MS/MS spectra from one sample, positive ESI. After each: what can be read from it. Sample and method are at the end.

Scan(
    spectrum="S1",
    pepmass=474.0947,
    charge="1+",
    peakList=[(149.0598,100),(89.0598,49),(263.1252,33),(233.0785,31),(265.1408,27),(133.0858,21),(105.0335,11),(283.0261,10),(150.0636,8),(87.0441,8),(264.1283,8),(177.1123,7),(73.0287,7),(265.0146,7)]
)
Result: Low-mass fragments fit 89.0598 C4H9O2+, 87.0441 C4H7O2+, 73.0287 C3H5O2+. Often a marker: 89.0598 (polyethylene glycol unit); isomers are possible. tR 2.5 min.

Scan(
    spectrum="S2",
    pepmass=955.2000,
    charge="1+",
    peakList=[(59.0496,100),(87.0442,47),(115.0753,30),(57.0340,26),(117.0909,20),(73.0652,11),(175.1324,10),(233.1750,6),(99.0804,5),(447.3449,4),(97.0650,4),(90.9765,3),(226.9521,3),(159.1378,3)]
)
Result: Low-mass fragments fit 87.0442 C4H7O2+, 73.0652 C4H9O+, 59.0496 C3H7O+, 57.0340 C3H5O+. tR 7.1 min.

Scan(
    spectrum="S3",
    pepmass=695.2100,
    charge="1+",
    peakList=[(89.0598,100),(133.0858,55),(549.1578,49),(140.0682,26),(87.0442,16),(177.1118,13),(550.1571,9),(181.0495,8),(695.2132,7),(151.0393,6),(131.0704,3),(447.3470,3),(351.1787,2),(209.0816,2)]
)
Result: Candidate ion formulas, none certain: C25H40N2NaO19+ 0.10. Low-mass fragments fit 89.0598 C4H9O2+, 87.0442 C4H7O2+. Often a marker: 89.0598 (polyethylene glycol unit); isomers are possible. tR 2.2 min.

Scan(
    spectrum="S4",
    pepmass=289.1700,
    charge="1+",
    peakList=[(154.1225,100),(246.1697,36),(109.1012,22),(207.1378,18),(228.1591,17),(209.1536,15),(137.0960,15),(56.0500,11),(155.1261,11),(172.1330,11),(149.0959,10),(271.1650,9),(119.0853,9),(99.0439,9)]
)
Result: Low-mass fragments fit 119.0853 C9H11+, 109.1012 C8H13+, 56.0500 C3H6N+. tR 1.9 min.

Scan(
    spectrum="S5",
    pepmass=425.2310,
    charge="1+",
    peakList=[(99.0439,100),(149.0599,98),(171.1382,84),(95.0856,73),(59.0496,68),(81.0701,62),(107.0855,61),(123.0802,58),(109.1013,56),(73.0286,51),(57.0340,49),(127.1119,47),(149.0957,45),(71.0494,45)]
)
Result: Tentative composition C21H38KO6+. Another ion of the same compound would help confirm this. tR 3.5 min.
Fragment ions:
57.0340 = C3H5O+
59.0496 = C3H7O+
71.0494 = C4H7O+
73.0286 = C3H5O2+
81.0701 = C6H9+
95.0856 = C7H11+
99.0439 = C5H7O2+
107.0855 = C8H11+
109.1013 = C8H13+
123.0802 = C8H11O+
127.1119 = C8H15O+
149.0599 = C9H9O2+
149.0957 = C10H13O+
171.1382 = C10H19O2+

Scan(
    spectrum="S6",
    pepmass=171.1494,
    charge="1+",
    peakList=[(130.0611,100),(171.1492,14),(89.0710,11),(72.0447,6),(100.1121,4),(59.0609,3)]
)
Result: C9H19N2O+; most likely C9H18N2O as [M+H]+. No structure assigned. Much of the strong signal is not assigned to this ion. tR 6.8 min.

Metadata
Organism or sample type: Homo sapiens
Instrument: Q Exactive
Study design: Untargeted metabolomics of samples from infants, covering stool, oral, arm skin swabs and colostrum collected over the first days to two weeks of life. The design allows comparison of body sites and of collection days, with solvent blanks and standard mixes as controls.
This injection: material: oral cavity swab; time: day 1; method: C18 reverse phase, positive ESI, Q Exactive; extract: ethanol-water (9:1)
